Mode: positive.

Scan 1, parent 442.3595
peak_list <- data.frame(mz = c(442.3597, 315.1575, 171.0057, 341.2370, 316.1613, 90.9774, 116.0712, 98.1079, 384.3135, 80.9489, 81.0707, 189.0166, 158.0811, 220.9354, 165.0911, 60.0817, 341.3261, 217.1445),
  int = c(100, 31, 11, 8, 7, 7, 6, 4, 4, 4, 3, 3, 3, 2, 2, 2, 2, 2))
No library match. No confident formula. Low-mass fragments fit 116.0712 C5H10NO2+, 81.0707 C6H9+, 60.0817 C3H10N+. Retention time: 6.8 min.

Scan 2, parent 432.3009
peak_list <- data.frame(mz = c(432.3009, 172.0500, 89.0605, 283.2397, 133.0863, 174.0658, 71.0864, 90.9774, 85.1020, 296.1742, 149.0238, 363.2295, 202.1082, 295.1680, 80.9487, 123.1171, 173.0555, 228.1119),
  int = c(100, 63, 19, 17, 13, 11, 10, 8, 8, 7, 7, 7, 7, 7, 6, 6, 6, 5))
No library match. No confident formula. Low-mass fragments fit 89.0605 C4H9O2+, 85.1020 C6H13+, 71.0864 C5H11+. Possible markers: 89.0605 (polyethylene glycol unit). Retention time: 6.7 min.

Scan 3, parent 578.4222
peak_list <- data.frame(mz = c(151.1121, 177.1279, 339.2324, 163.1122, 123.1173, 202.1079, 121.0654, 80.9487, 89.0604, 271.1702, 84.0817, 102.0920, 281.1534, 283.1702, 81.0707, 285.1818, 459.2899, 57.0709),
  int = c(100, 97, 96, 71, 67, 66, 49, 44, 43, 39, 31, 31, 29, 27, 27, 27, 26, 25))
Best ion formula, uncertain: C37H56NO4+. Retention time: 6.8 min.
Peak assignments: 57.0709 C4H9+; 81.0707 C6H9+; 121.0654 C8H9O+; 151.1121 C10H15O+; 163.1122 C11H15O+; 177.1279 C12H17O+; 202.1079 C9H16NO4+; 271.1702 C18H23O2+; 283.1702 C19H23O2+; 339.2324 C23H31O2+

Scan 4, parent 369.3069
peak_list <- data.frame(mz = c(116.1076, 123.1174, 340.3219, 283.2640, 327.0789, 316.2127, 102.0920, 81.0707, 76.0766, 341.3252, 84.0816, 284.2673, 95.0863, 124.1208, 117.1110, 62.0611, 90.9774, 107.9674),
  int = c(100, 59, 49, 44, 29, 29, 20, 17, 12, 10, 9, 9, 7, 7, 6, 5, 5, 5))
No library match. No confident formula. Low-mass fragments fit 116.1076 C6H14NO+, 102.0920 C5H12NO+, 95.0863 C7H11+, 84.0816 C5H10N+, 81.0707 C6H9+, 76.0766 C3H10NO+, 62.0611 C2H8NO+. Retention time: 6.6 min.

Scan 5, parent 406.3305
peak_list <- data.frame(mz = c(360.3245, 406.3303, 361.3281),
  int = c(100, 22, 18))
Best ion formula, uncertain: C23H45NNaO3+. A better scan would help confirm this. Retention time: 6.6 min.
Peak assignments: 360.3245 C22H43NNaO+ (CH2O2 lost); 406.3303 C23H45NNaO3+ precursor

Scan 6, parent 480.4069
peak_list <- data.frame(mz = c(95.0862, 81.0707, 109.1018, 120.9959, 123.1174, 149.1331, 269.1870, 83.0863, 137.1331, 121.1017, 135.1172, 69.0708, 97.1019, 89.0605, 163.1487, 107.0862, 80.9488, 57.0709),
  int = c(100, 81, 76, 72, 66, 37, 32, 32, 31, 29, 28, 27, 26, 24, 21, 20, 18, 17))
Best ion formula, uncertain: C29H54NO4+. This spectrum alone may not be enough to confirm it. Retention time: 6.7 min.
Peak assignments: 57.0709 C4H9+; 69.0708 C5H9+; 81.0707 C6H9+; 83.0863 C6H11+; 95.0862 C7H11+; 97.1019 C7H13+; 107.0862 C8H11+; 109.1018 C8H13+; 121.1017 C9H13+; 135.1172 C10H15+; 137.1331 C10H17+; 149.1331 C11H17+; 163.1487 C12H19+

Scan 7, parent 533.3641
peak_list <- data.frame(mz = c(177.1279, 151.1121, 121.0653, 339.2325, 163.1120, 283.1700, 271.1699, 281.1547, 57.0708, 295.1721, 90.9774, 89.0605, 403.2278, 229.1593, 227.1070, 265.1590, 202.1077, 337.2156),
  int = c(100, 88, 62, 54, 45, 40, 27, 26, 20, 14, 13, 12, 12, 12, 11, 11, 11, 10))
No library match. Tentative formulas, best first: C35H49O4+ (score 0.63, explains 84%). If C35H49O4+: peaks explained: 403.2278 C27H31O3+, 339.2325 C23H31O2+, 295.1721 C20H23O2+, 283.1700 C19H23O2+, 281.1547 C19H21O2+, 271.1699 C18H23O2+, 265.1590 C19H21O+, 229.1593 C16H21O+, 227.1070 C15H15O2+, 177.1279 C12H17O+, 163.1120 C11H15O+, 151.1121 C10H15O+, 121.0653 C8H9O+, 57.0708 C4H9+. Retention time: 6.7 min.

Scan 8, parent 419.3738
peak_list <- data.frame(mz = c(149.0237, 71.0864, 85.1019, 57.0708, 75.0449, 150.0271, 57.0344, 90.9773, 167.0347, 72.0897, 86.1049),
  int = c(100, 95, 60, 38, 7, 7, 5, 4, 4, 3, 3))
Best ion formula, uncertain: C24H51O5+. Retention time: 6.8 min.
Peak assignments: 57.0344 C3H5O+; 57.0708 C4H9+; 71.0864 C5H11+; 75.0449 C3H7O2+; 85.1019 C6H13+
Chance of each structure for C24H50O5 [M+H]+: 2-[2-[2-(2-hexadecoxyethoxy)ethoxy]ethoxy]ethanol, CCCCCCCCCCCCCCCCOCCOCCOCCOCCO (0.49); other (0.51)

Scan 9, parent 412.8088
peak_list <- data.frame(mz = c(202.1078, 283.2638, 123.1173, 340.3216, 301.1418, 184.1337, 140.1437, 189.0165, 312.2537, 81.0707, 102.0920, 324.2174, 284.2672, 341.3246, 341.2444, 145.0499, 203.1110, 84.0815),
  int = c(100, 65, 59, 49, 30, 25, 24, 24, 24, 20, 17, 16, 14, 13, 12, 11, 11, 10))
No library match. No confident formula. Low-mass fragments fit 140.1437 C9H18N+, 102.0920 C5H12NO+, 84.0815 C5H10N+, 81.0707 C6H9+. Retention time: 6.7 min.

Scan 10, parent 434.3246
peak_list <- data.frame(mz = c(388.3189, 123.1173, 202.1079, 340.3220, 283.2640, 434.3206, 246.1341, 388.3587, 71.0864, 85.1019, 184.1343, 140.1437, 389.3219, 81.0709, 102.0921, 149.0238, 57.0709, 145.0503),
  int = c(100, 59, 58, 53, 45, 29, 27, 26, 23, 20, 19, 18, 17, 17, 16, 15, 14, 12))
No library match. No confident formula. Low-mass fragments fit 140.1437 C9H18N+, 102.0921 C5H12NO+, 85.1019 C6H13+, 81.0709 C6H9+, 71.0864 C5H11+, 57.0709 C4H9+. Retention time: 6.7 min.

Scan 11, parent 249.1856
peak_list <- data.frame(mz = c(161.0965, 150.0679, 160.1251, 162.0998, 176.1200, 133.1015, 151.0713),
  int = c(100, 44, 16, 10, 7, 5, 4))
Ion C16H25O2+, likely [M+H]+ of C16H24O2; structure open. Retention time: 6.7 min.
Peak assignments: 133.1015 C10H13+; 150.0679 C9H10O2+•; 160.1251 C12H16+•; 161.0965 C11H13O+ (C5H12O lost)

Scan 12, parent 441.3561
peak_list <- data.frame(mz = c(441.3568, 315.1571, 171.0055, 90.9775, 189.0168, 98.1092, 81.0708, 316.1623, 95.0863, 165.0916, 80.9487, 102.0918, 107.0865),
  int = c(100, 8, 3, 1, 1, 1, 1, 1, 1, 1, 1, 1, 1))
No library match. No confident formula. Low-mass fragments fit 107.0865 C8H11+, 102.0918 C5H12NO+, 95.0863 C7H11+, 81.0708 C6H9+. Retention time: 6.7 min.

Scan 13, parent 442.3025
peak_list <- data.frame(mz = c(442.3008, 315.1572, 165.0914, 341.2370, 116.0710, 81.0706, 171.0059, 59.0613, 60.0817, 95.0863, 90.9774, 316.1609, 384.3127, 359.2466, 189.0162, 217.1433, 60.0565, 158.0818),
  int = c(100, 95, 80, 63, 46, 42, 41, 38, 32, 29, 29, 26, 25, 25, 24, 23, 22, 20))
Best ion formula, uncertain: C26H42NaO4+. What was isolated is the M+1 isotope of that ion. Retention time: 6.6 min.

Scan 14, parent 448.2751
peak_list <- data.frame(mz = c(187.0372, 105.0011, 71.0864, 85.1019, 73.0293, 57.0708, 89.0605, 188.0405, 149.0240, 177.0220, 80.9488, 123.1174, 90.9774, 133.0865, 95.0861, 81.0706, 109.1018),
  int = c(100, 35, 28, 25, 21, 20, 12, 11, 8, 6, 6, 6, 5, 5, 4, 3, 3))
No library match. No confident formula. Low-mass fragments fit 89.0605 C4H9O2+, 85.1019 C6H13+, 73.0293 C3H5O2+, 71.0864 C5H11+, 57.0708 C4H9+. Retention time: 6.8 min.

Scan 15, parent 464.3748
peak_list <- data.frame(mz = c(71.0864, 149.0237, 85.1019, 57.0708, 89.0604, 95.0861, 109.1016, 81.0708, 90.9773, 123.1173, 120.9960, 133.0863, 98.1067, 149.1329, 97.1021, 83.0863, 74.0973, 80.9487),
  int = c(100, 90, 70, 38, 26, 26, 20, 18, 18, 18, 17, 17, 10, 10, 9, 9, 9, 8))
Best ion formula, uncertain: C28H50NO4+. Retention time: 6.7 min.
Peak assignments: 57.0708 C4H9+; 71.0864 C5H11+; 81.0708 C6H9+; 83.0863 C6H11+; 85.1019 C6H13+; 95.0861 C7H11+; 97.1021 C7H13+; 109.1016 C8H13+; 149.0237 C8H5O3+; 149.1329 C11H17+

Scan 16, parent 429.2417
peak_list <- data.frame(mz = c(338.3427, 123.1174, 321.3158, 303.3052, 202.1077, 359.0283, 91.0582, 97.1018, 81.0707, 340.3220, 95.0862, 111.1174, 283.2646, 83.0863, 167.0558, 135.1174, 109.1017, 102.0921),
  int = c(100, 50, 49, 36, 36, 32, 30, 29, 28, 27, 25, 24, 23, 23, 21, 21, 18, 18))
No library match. No confident formula. Low-mass fragments fit 135.1174 C10H15+, 111.1174 C8H15+, 109.1017 C8H13+, 102.0921 C5H12NO+, 97.1018 C7H13+, 95.0862 C7H11+, 83.0863 C6H11+, 81.0707 C6H9+. Retention time: 6.6 min.

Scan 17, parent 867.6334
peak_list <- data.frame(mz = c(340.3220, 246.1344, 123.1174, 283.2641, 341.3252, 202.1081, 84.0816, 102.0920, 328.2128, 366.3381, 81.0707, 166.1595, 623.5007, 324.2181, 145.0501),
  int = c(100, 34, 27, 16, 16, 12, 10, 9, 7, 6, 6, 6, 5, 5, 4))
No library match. No confident formula. Low-mass fragments fit 166.1595 C11H20N+, 102.0920 C5H12NO+, 84.0816 C5H10N+, 81.0707 C6H9+. Retention time: 6.6 min.

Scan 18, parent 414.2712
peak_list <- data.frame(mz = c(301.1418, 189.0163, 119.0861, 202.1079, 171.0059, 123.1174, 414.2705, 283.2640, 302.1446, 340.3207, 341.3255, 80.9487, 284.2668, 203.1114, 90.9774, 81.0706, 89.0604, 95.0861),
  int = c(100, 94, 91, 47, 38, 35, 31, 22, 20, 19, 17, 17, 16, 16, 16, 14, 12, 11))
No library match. No confident formula. Low-mass fragments fit 119.0861 C9H11+, 95.0861 C7H11+, 89.0604 C4H9O2+, 81.0706 C6H9+. Retention time: 6.7 min.

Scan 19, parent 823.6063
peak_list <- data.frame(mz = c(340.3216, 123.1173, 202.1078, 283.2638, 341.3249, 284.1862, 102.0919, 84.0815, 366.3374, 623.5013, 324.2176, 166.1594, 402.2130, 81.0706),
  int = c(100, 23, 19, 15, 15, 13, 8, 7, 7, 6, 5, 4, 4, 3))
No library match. No confident formula. Low-mass fragments fit 102.0919 C5H12NO+, 84.0815 C5H10N+. Retention time: 6.7 min.

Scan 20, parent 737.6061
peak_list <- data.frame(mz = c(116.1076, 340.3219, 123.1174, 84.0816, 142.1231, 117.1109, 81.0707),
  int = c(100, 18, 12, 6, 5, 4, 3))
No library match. Tentative formulas, best first: C43H81N2O7+ (score 0.44, explains 88%). Low-mass fragments fit 116.1076 C6H14NO+, 84.0816 C5H10N+. Retention time: 6.6 min.

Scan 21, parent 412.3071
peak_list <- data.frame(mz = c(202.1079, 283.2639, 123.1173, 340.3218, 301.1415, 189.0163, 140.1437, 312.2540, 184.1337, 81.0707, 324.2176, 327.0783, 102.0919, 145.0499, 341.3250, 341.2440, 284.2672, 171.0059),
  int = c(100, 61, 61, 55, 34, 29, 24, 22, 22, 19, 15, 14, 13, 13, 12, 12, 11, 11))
Best ion formula, uncertain: C23H42NO5+. This spectrum alone may not be enough to confirm it. Retention time: 6.7 min.
Peak assignments: 81.0707 C6H9+; 145.0499 C6H9O4+; 184.1337 C10H18NO2+; 202.1079 C9H16NO4+; 283.2639 C18H35O2+; 312.2540 C18H34NO3+; 324.2176 C18H30NO4+ (C5H12O lost); 340.3218 C21H42NO2+ (C2O3 lost)

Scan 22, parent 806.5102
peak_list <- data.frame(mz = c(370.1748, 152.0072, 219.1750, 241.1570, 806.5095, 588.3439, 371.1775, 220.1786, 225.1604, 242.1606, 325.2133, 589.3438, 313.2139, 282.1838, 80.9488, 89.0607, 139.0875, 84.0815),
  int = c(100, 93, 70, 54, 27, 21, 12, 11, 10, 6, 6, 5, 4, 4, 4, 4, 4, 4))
[M+Na]+ of C48H69N3O6; best candidate, uncertain: Irganox 3114, CC(C)(C)c1cc(Cn2c(=O)n(Cc3cc(C(C)(C)C)c(O)c(C(C)(C)C)c3)c(=O)n(Cc3cc(C(C)(C)C)c(O)c(C(C)(C)C)c3)c2=O)cc(C(C)(C)C)c1O. Class: Benzene and substituted derivatives. Retention time: 6.6 min.
Peak assignments: 152.0072 C3H3N3NaO3+; 219.1750 C15H23O+; 225.1604 C12H21N2O2+; 313.2139 C16H29N2O4+; 325.2133 C17H29N2O4+; 370.1748 C18H25N3NaO4+; 589.3438 C37H46N2NaO3+; 806.5095 C48H69N3NaO6+ precursor
Chance of each structure for C48H69N3O6 [M+Na]+: Irganox 3114, CC(C)(C)c1cc(Cn2c(=O)n(Cc3cc(C(C)(C)C)c(O)c(C(C)(C)C)c3)c(=O)n(Cc3cc(C(C)(C)C)c(O)c(C(C)(C)C)c3)c2=O)cc(C(C)(C)C)c1O (0.67); other (0.33)

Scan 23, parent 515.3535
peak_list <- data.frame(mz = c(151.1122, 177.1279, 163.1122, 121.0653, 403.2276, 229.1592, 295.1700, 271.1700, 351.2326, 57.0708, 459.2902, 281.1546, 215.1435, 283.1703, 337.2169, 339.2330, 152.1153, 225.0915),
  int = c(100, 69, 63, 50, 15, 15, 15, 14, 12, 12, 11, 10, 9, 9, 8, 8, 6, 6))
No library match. Tentative formulas, best first: C35H47O3+ (score 0.72, explains 92%). The first would be C35H46O3 as [M+H]+. If C35H47O3+: fragment formulas: 459.2902 C31H39O3+, 403.2276 C27H31O3+, 351.2326 C24H31O2+, 339.2330 C23H31O2+, 337.2169 C23H29O2+, 295.1700 C20H23O2+, 283.1703 C19H23O2+, 281.1546 C19H21O2+, 271.1700 C18H23O2+, 229.1592 C16H21O+, 225.0915 C15H13O2+, 215.1435 C15H19O+, 177.1279 C12H17O+, 163.1122 C11H15O+, 151.1122 C10H15O+, 121.0653 C8H9O+, 57.0708 C4H9+. Retention time: 6.7 min.

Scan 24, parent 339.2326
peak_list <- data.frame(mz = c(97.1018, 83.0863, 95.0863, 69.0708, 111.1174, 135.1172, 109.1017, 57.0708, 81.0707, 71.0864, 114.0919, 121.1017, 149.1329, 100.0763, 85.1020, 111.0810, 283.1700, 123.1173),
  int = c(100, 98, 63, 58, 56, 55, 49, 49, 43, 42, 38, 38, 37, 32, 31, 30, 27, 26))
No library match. No confident formula. Mass differences fit C4H8 to 283.1700. Low-mass fragments fit 149.1329 C11H17+, 135.1172 C10H15+, 121.1017 C9H13+, 114.0919 C6H12NO+, 111.1174 C8H15+, 111.0810 C7H11O+, 109.1017 C8H13+, 100.0763 C5H10NO+, 97.1018 C7H13+, 95.0863 C7H11+, 85.1020 C6H13+, 83.0863 C6H11+, 81.0707 C6H9+, 71.0864 C5H11+, 69.0708 C5H9+, 57.0708 C4H9+. Retention time: 6.8 min.

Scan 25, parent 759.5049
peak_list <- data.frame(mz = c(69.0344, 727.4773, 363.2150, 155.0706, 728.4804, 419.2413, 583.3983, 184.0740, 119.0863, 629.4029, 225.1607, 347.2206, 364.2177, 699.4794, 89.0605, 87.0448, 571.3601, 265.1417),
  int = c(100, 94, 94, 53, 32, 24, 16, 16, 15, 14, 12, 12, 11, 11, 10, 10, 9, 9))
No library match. No confident formula. Low-mass fragments fit 119.0863 C9H11+, 89.0605 C4H9O2+, 87.0448 C4H7O2+, 69.0344 C4H5O+. Retention time: 6.7 min.

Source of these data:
Organism: Mus musculus
Mass spectrometer: Q Exactive Plus
Study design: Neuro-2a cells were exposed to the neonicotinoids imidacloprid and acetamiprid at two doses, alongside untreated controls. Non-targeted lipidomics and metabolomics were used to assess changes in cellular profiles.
Sample metadata: treatment: untreated control; strain: Neuro-2a; dose: 0; material: cells
Study: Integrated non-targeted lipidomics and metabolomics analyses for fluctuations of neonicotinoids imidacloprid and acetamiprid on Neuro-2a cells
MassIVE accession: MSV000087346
